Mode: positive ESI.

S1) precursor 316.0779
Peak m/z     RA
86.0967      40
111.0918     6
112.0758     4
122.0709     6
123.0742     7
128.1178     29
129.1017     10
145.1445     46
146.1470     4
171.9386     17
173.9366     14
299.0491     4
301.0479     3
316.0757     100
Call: [M+H]+ of C11H18BrN5O; best candidate, uncertain: Laughine, N=C(N)NCCCCCNC(=O)c1cc(Br)c[nH]1. Likely class: Carboxylic acids and derivatives. Estimated probability 0.54. It comes off at 4.8 min.
Chance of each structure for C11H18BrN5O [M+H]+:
Laughine, N=C(N)NCCCCCNC(=O)c1cc(Br)c[nH]1, p=0.54
other, p=0.46
Assigned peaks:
316.0757: precursor
299.0491: C11H16BrN4O+ loss of NH3
171.9386: C5H3BrNO+ loss of C6H16N4
145.1445: C6H17N4+ loss of C5H2BrNO
129.1017: C6H13N2O+ loss of C5H6BrN3
128.1178: C6H14N3+ loss of C5H5BrN2O
122.0709: C6H8N3+ loss of C5H11BrN2O
112.0758: C6H10NO+
111.0918: C6H11N2+
86.0967: C5H12N+

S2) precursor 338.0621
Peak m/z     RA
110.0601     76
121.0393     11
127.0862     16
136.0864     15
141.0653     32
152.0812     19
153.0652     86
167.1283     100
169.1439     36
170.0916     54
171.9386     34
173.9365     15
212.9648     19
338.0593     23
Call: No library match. Formula: undetermined. It comes off at 5.3 min.

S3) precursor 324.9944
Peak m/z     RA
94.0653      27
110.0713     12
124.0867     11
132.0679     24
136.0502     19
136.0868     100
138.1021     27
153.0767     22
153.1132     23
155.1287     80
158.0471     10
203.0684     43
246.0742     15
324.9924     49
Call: Composition C11H10BrN4O3+; not identified further. A better scan would help confirm this. It comes off at 4.9 min.

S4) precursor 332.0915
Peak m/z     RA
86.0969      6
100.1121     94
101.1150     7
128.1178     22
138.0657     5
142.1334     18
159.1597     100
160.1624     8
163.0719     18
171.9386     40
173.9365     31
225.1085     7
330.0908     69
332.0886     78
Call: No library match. Formula: undetermined. Fragments with one fitting formula: 142.1334 C7H16N3+, 128.1178 C6H14N3+, 100.1121 C6H14N+, 86.0969 C5H12N+. It comes off at 5.3 min.

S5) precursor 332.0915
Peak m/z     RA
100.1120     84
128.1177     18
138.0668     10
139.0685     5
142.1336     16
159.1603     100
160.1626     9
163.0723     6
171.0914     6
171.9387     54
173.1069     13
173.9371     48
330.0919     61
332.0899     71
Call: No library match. Formula: undetermined. Fragments with one fitting formula: 128.1177 C6H14N3+, 100.1120 C6H14N+. It comes off at 5.3 min.

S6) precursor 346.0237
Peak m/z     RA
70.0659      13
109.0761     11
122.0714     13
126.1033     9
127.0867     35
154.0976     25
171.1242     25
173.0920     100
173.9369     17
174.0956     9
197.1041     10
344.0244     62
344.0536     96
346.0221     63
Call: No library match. Formula: undetermined. Fragments with one fitting formula: 109.0761 C6H9N2+, 70.0659 C4H8N+. It comes off at 4.7 min.

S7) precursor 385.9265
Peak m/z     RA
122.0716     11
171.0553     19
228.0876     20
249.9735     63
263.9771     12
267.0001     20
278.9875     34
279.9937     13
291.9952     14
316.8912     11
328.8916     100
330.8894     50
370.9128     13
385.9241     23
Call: Likely formula C11H9Br2N5O ([M+H]+, ion C11H10Br2N5O+). Estimated probability 0.80. It comes off at 4.9 min.
Assigned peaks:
385.9241: precursor
328.8916: C10H7Br2N2O+ loss of CH3N3
278.9875: C10H8BrN4O+ loss of CH2BrN
263.9771: C10H7BrN3O+ loss of CH3BrN2
249.9735: C8H5BrN5+ loss of C3H5BrO
171.0553: C10H7N2O+
122.0716: C6H8N3+

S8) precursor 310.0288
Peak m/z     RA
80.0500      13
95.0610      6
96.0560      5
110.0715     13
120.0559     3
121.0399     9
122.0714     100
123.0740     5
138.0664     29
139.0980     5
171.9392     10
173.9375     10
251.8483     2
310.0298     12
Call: Tentative composition C11H13BrN5O+. A better scan would help confirm this. Estimated probability 0.73. It comes off at 5.2 min.
Assigned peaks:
310.0298: precursor
171.9392: C5H3BrNO+ loss of C6H10N4
139.0980: C6H11N4+ loss of C5H2BrNO
138.0664: C6H8N3O+ loss of C5H5BrN2
122.0714: C6H8N3+ loss of C5H5BrN2O
121.0399: C6H5N2O+ loss of C5H8BrN3
110.0715: C5H8N3+ loss of C6H5BrN2O
96.0560: C4H6N3+
95.0610: C5H7N2+
80.0500: C5H6N+

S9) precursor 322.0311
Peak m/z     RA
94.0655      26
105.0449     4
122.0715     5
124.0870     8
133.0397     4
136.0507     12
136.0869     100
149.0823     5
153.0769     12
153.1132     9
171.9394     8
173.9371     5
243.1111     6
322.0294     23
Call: Tentative composition C12H13BrN5O+. Estimated probability 0.69. It comes off at 5.2 min.
Assigned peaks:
322.0294: precursor
171.9394: C5H3BrNO+ loss of C7H10N4
153.0769: C6H9N4O+ loss of C6H4BrN
149.0823: C7H9N4+ loss of C5H4BrNO
136.0869: C7H10N3+ loss of C5H3BrN2O
136.0507: C6H6N3O+ loss of C6H7BrN2
133.0397: C7H5N2O+ loss of C5H8BrN3
124.0870: C6H10N3+ loss of C6H3BrN2O
122.0715: C6H8N3+ loss of C6H5BrN2O
94.0655: C6H8N+

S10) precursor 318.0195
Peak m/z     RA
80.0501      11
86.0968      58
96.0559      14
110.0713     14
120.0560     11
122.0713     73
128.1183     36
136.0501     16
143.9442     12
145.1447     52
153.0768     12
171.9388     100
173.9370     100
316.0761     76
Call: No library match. Formula: undetermined. Fragments with one fitting formula: 86.0968 C5H12N+, 80.0501 C5H6N+. It comes off at 5.2 min.

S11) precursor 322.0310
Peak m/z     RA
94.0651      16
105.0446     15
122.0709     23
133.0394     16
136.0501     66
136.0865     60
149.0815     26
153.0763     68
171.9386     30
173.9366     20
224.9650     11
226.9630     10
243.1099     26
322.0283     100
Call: Tentative composition C12H13BrN5O+. Estimated probability 0.69. It comes off at 5.3 min.
Assigned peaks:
322.0283: precursor
171.9386: C5H3BrNO+ loss of C7H10N4
153.0763: C6H9N4O+ loss of C6H4BrN
149.0815: C7H9N4+ loss of C5H4BrNO
136.0865: C7H10N3+ loss of C5H3BrN2O
136.0501: C6H6N3O+ loss of C6H7BrN2
133.0394: C7H5N2O+ loss of C5H8BrN3
122.0709: C6H8N3+ loss of C6H5BrN2O
105.0446: C6H5N2+
94.0651: C6H8N+

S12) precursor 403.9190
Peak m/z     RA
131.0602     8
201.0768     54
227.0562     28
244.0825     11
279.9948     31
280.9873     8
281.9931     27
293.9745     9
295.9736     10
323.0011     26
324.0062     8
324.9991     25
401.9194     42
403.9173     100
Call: Reads as inorganic or metal-containing ion. A better scan would help confirm this. Estimated probability 0.51. It comes off at 4.8 min.

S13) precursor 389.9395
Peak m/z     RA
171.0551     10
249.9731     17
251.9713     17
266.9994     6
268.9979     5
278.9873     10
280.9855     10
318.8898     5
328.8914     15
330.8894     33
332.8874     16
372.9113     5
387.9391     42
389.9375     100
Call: Reads as inorganic or metal-containing ion. Estimated probability 0.80. It comes off at 4.9 min.

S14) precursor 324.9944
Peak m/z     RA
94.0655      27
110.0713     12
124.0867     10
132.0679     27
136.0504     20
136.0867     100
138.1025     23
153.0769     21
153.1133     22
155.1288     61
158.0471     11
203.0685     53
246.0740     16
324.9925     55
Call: Composition C11H10BrN4O3+; not identified further. A better scan would help confirm this. It comes off at 4.9 min.

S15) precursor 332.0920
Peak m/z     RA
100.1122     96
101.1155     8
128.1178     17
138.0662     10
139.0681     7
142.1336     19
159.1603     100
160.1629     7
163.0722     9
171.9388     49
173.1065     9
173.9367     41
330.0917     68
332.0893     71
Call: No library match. Formula: undetermined. Fragments with one fitting formula: 128.1178 C6H14N3+, 100.1122 C6H14N+. It comes off at 5.3 min.

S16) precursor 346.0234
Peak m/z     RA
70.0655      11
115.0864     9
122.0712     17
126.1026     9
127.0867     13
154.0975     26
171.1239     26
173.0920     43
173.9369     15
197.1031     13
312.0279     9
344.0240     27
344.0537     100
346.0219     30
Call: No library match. Formula: undetermined. Fragments with one fitting formula: 115.0864 C5H11N2O+, 70.0655 C4H8N+. It comes off at 4.7 min.

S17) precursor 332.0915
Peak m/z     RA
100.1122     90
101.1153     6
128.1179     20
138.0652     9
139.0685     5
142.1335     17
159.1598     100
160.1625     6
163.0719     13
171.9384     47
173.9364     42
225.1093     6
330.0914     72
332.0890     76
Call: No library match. Formula: undetermined. Fragments with one fitting formula: 142.1335 C7H16N3+, 100.1122 C6H14N+. It comes off at 5.3 min.

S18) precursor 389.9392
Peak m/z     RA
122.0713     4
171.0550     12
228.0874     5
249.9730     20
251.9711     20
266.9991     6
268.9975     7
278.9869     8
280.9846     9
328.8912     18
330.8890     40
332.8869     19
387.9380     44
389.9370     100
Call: Reads as inorganic or metal-containing ion. Estimated probability 0.80. It comes off at 4.9 min.

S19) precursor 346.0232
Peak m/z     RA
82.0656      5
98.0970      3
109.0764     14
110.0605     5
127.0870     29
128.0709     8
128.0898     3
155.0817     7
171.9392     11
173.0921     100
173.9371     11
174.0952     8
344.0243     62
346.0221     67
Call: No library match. Formula: undetermined. Fragments with one fitting formula: 109.0764 C6H9N2+, 82.0656 C5H8N+. It comes off at 5.0 min.

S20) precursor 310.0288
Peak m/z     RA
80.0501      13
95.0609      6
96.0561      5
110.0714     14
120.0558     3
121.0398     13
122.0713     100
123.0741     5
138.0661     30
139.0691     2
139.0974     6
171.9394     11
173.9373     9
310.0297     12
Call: Tentative composition C11H13BrN5O+. A better scan would help confirm this. Estimated probability 0.74. It comes off at 5.1 min.
Assigned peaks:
310.0297: precursor
171.9394: C5H3BrNO+ loss of C6H10N4
139.0974: C6H11N4+ loss of C5H2BrNO
138.0661: C6H8N3O+ loss of C5H5BrN2
122.0713: C6H8N3+ loss of C5H5BrN2O
121.0398: C6H5N2O+ loss of C5H8BrN3
110.0714: C5H8N3+ loss of C6H5BrN2O
96.0561: C4H6N3+
95.0609: C5H7N2+
80.0501: C5H6N+

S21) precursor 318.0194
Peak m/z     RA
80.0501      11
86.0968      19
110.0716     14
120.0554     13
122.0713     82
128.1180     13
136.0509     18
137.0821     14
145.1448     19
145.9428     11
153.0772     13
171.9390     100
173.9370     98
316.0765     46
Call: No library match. Formula: undetermined. Fragments with one fitting formula: 86.0968 C5H12N+, 80.0501 C5H6N+. It comes off at 5.2 min.

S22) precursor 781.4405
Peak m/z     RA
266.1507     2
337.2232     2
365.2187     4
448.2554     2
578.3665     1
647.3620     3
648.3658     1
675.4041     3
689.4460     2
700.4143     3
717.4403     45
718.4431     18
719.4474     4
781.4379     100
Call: [M+H]+ of C35H60N10O8S; a weak lead is Hymenamide F, CC(C)CC1NC(=O)C(CC[S+](C)[O-])NC(=O)C(C(C)C)NC(=O)C(C)NC(=O)C2CCCN2C(=O)C2CCCN2C(=O)C(CCCNC(=N)N)NC1=O or something close to it. Likely class: Carboxylic acids and derivatives. Estimated probability 0.52. It comes off at 5.0 min.
Chance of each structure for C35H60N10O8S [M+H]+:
Hymenamide F, CC(C)CC1NC(=O)C(CC[S+](C)[O-])NC(=O)C(C(C)C)NC(=O)C(C)NC(=O)C2CCCN2C(=O)C2CCCN2C(=O)C(CCCNC(=N)N)NC1=O, p=0.23
other, p=0.77

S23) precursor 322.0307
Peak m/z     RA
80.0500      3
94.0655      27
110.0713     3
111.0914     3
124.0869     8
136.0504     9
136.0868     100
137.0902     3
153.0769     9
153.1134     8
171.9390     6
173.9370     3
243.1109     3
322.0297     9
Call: Tentative composition C12H13BrN5O+. Estimated probability 0.69. It comes off at 5.2 min.
Assigned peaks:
322.0297: precursor
171.9390: C5H3BrNO+ loss of C7H10N4
153.0769: C6H9N4O+ loss of C6H4BrN
136.0868: C7H10N3+ loss of C5H3BrN2O
136.0504: C6H6N3O+ loss of C6H7BrN2
124.0869: C6H10N3+ loss of C6H3BrN2O
94.0655: C6H8N+

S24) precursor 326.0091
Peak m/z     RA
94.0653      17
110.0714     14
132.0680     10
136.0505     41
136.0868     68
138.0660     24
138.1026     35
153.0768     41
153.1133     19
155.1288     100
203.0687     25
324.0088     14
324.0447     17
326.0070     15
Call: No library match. Formula: undetermined. Fragments with one fitting formula: 94.0653 C6H8N+. It comes off at 4.6 min.

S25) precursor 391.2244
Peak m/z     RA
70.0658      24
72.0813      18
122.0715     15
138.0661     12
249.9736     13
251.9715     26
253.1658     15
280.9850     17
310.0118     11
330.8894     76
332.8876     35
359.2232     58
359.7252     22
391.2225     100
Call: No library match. Formula: undetermined. Fragments with one fitting formula: 72.0813 C4H10N+, 70.0658 C4H8N+. It comes off at 5.0 min.

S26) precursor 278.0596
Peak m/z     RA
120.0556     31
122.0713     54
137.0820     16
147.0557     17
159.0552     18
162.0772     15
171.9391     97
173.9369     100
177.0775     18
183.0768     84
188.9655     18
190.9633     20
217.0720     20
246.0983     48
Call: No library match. Formula: undetermined. It comes off at 5.0 min.

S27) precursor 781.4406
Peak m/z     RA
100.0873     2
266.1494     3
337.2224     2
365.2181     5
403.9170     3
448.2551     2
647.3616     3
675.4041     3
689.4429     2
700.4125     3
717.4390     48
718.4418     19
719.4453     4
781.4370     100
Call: [M+H]+ of C35H60N10O8S; a weak lead is Hymenamide F, CC(C)CC1NC(=O)C(CC[S+](C)[O-])NC(=O)C(C(C)C)NC(=O)C(C)NC(=O)C2CCCN2C(=O)C2CCCN2C(=O)C(CCCNC(=N)N)NC1=O or something close to it. Likely class: Carboxylic acids and derivatives. Estimated probability 0.52. It comes off at 5.0 min.
Chance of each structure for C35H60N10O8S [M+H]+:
Hymenamide F, CC(C)CC1NC(=O)C(CC[S+](C)[O-])NC(=O)C(C(C)C)NC(=O)C(C)NC(=O)C2CCCN2C(=O)C2CCCN2C(=O)C(CCCNC(=N)N)NC1=O, p=0.23
other, p=0.77

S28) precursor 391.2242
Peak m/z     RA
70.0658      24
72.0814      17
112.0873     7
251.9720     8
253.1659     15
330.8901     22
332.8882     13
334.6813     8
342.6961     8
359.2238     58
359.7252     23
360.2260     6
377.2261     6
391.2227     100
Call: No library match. Formula: undetermined. Fragments with one fitting formula: 72.0814 C4H10N+, 70.0658 C4H8N+. It comes off at 5.0 min.

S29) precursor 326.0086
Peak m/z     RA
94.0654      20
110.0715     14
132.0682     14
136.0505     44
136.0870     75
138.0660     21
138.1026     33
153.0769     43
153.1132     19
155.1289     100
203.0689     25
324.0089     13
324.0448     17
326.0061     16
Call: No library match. Formula: undetermined. Fragments with one fitting formula: 94.0654 C6H8N+. It comes off at 4.6 min.

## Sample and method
Species: Axinella (sponge)
Method: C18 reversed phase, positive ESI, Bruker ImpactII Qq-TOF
Extract: dichloromethane-methanol (1:1)
Material: frozen sponge tissue
Setting: Solomon Islands
Project: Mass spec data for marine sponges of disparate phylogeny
Keywords: Marine sponge, Natural products
Accession: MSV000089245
